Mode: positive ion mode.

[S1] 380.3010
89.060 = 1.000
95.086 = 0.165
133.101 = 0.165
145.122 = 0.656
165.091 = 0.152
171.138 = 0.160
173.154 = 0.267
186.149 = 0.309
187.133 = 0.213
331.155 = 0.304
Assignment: Ion formula probably C19H42NO6+. Elutes at 10.0 min.
Peak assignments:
  89.060 C4H9O2+
  95.086 C7H11+
  133.101 C10H13+
  145.122 C8H17O2+
  165.091 C10H13O2+
  171.138 C10H19O2+
  173.154 C10H21O2+
  186.149 C10H20NO2+ (loss of C9H22O4)
  187.133 C10H19O3+ (loss of C9H23NO3)

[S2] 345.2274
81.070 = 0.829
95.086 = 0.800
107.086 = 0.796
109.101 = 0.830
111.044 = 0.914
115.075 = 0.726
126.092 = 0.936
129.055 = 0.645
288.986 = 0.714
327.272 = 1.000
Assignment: C18H33O6+; most likely C18H32O6 as [M+H]+. No structure assigned. This scan alone may not settle the call. Elutes at 10.5 min.
Peak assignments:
  81.070 C6H9+
  95.086 C7H11+
  107.086 C8H11+
  109.101 C8H13+
  111.044 C6H7O2+
  115.075 C6H11O2+
  129.055 C6H9O3+

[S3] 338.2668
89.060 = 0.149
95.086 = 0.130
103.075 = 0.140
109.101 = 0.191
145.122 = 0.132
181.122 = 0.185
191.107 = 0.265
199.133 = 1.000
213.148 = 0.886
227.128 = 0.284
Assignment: Ion formula probably C20H36NO3+. Elutes at 9.6 min.
Peak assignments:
  95.086 C7H11+
  103.075 C5H11O2+
  109.101 C8H13+
  145.122 C8H17O2+ (loss of C12H19NO)
  181.122 C11H17O2+ (loss of C9H19NO)
  199.133 C11H19O3+ (loss of C9H17N)
  213.148 C12H21O3+ (loss of C8H15N)

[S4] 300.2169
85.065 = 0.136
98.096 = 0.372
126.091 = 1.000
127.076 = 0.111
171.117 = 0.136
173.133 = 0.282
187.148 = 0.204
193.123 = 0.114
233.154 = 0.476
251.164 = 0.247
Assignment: Ion formula probably C16H30NO4+. Elutes at 8.1 min.
Structure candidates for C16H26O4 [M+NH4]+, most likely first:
  COC(=O)CC(C)CCC1(O)C(C)=CC(=O)CC1(C)C (0.12)
  none of these (0.88)
Peak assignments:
  85.065 C5H9O+
  98.096 C6H12N+
  126.091 C7H12NO+ (loss of C9H18O3)
  127.076 C7H11O2+ (loss of C9H19NO2)
  171.117 C13H15+ (loss of C3H15NO4)
  173.133 C13H17+ (loss of C3H13NO4)
  187.148 C14H19+ (loss of C2H11NO4)
  233.154 C15H21O2+ (loss of CH9NO2)
  251.164 C15H23O3+ (loss of CH7NO)

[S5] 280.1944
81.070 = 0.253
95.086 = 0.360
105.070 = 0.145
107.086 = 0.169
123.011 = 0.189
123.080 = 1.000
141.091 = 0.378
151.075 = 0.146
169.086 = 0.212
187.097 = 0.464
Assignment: C13H30NO3S+; most likely C13H26O3S as [M+NH4]+. No structure assigned. This scan alone may not settle the call. Elutes at 9.0 min.
Peak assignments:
  81.070 C6H9+ (loss of C7H21NO3S)
  95.086 C7H11+ (loss of C6H19NO3S)
  105.070 C8H9+ (loss of C5H21NO3S)
  107.086 C8H11+ (loss of C5H19NO3S)
  123.011 C3H7O3S+ (loss of C10H23N)
  123.080 C8H11O+ (loss of C5H19NO2S)
  141.091 C8H13O2+ (loss of C5H17NOS)

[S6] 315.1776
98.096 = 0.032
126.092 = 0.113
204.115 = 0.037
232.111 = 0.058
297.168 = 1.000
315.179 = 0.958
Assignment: Ion formula probably C14H28NaO6+. Elutes at 8.0 min.
Structure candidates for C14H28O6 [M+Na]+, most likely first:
  OC1(O)CCCCCCCCCCCC(O)(O)C1(O)O (in silico) (0.10)
  COCC1(C)OC(C)(COC)C(C)(O)C(C)(O)C1(C)O (0.05)
  none of these (0.85)
Peak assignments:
  297.168 C14H26NaO5+ (loss of H2O)
  315.179 C14H28NaO6+ (precursor)

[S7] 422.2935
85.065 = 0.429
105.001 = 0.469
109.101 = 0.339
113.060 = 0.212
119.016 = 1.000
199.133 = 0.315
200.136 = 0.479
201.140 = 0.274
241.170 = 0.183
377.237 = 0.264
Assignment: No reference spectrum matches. No confident formula. By mass alone: 113.060 C6H9O2+, 109.101 C8H13+, 85.065 C5H9O+. Elutes at 10.9 min.

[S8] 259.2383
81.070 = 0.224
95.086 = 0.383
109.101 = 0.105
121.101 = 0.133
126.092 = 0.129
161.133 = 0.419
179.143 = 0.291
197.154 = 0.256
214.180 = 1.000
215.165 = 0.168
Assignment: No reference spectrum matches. Candidate ion formulas, none certain: C14H31N2O2+ (score 0.19, explains 74%). Neutral losses: C2H7N to 214.180. By mass alone: 109.101 C8H13+, 95.086 C7H11+, 81.070 C6H9+. Elutes at 7.4 min.

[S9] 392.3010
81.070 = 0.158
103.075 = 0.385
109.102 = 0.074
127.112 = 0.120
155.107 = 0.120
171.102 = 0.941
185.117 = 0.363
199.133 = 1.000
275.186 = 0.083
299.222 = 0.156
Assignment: C20H42NO6+; most likely C20H38O6 as [M+NH4]+. No structure assigned. Elutes at 10.7 min.
Peak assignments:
  81.070 C6H9+
  103.075 C5H11O2+
  109.102 C8H13+
  127.112 C8H15O+
  155.107 C9H15O2+
  171.102 C9H15O3+
  185.117 C10H17O3+
  199.133 C11H19O3+ (loss of C9H23NO3)
  275.186 C14H27O5+ (loss of C6H15NO)
  299.222 C17H31O4+ (loss of C3H11NO2)

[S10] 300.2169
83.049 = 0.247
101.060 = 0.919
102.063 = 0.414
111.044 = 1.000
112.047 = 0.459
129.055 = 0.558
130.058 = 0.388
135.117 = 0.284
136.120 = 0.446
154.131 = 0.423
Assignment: C16H30NO4+; most likely C16H26O4 as [M+NH4]+. No structure assigned. Elutes at 8.6 min.
Peak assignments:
  83.049 C5H7O+
  101.060 C5H9O2+ (loss of C11H21NO2)
  111.044 C6H7O2+ (loss of C10H23NO2)
  129.055 C6H9O3+ (loss of C10H21NO)
  135.117 C10H15+ (loss of C6H15NO4)

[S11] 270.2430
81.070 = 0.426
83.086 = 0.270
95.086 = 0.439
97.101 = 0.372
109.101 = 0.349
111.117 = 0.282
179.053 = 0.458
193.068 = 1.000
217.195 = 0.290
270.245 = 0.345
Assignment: The ion is C16H32NO2+. Elutes at 9.9 min.
Peak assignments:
  81.070 C6H9+ (loss of C10H23NO2)
  83.086 C6H11+ (loss of C10H21NO2)
  95.086 C7H11+ (loss of C9H21NO2)
  97.101 C7H13+ (loss of C9H19NO2)
  109.101 C8H13+ (loss of C8H19NO2)
  111.117 C8H15+ (loss of C8H17NO2)
  217.195 C16H25+ (loss of 2 H2O + NH3)
  270.245 C16H32NO2+ (precursor)

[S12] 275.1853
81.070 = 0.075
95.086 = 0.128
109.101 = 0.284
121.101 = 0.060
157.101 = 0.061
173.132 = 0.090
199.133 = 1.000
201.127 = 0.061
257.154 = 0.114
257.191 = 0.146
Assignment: C14H27O5+; most likely C14H26O5 as [M+H]+. No structure assigned. This scan alone may not settle the call. Elutes at 9.4 min.
Peak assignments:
  81.070 C6H9+ (loss of C8H18O5)
  95.086 C7H11+ (loss of C7H16O5)
  109.101 C8H13+ (loss of C6H14O5)
  121.101 C9H13+ (loss of C5H14O5)
  157.101 C12H13+ (loss of C2H14O5)
  173.132 C13H17+ (loss of CH10O5)
  199.133 C11H19O3+ (loss of C3H8O2)

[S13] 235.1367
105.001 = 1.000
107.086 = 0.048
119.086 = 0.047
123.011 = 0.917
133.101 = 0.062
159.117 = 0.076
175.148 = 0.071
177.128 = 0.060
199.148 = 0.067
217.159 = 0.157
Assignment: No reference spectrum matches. Candidate ion formulas, none certain: C11H23O3S+ (score 0.38, explains 64%). Elutes at 9.0 min.

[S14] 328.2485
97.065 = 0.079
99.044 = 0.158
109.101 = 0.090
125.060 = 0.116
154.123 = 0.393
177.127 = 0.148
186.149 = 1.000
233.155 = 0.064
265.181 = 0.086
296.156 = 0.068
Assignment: C18H34NO4+; most likely C18H33NO4 as [M+H]+. No structure assigned. Elutes at 8.4 min.
Peak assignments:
  97.065 C6H9O+
  99.044 C5H7O2+
  109.101 C8H13+
  125.060 C7H9O2+
  154.123 C9H16NO+ (loss of C9H18O3)
  177.127 C12H17O+ (loss of C6H17NO3)
  186.149 C10H20NO2+ (loss of C8H14O2)
  265.181 C16H25O3+ (loss of C2H9NO)

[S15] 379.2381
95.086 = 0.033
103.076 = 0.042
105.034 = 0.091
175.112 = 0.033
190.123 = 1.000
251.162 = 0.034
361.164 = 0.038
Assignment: Ion formula probably C24H31N2O2+. Elutes at 7.3 min.
Peak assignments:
  103.076 C5H11O2+
  105.034 C7H5O+
  190.123 C12H16NO+ (loss of C12H15NO)

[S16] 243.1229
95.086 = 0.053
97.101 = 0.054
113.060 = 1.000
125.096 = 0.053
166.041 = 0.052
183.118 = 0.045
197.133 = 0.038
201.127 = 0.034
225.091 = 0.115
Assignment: Ion formula probably C12H19O5+. This ion alone may not settle the call. Elutes at 8.6 min.
Peak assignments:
  95.086 C7H11+ (loss of C5H8O5)
  97.101 C7H13+ (loss of C5H6O5)
  113.060 C6H9O2+ (loss of C6H10O3)
  125.096 C8H13O+ (loss of C4H6O4)

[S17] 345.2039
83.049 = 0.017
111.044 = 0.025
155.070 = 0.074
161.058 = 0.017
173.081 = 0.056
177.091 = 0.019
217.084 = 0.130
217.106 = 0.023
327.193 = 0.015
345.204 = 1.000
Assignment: Ion formula probably C19H30NaO4+. Elutes at 7.9 min.
Peak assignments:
  83.049 C5H7O+
  111.044 C6H7O2+
  155.070 C8H11O3+ (loss of C11H19NaO)
  161.058 C8H10NaO2+ (loss of C11H20O2)
  173.081 C8H13O4+ (loss of C11H17Na)
  177.091 C11H13O2+ (loss of C8H17NaO2)
  217.084 C11H14NaO3+ (loss of C8H16O)
  327.193 C19H28NaO3+ (loss of H2O)
  345.204 C19H30NaO4+ (precursor)

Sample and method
Source given for the study: environmental samples
Acquired on: Q Exactive
Run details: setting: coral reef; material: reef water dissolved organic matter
Title: Moorea2021 Diel PearlJam Recharge
Keywords: Coral reefs, DOM
Repository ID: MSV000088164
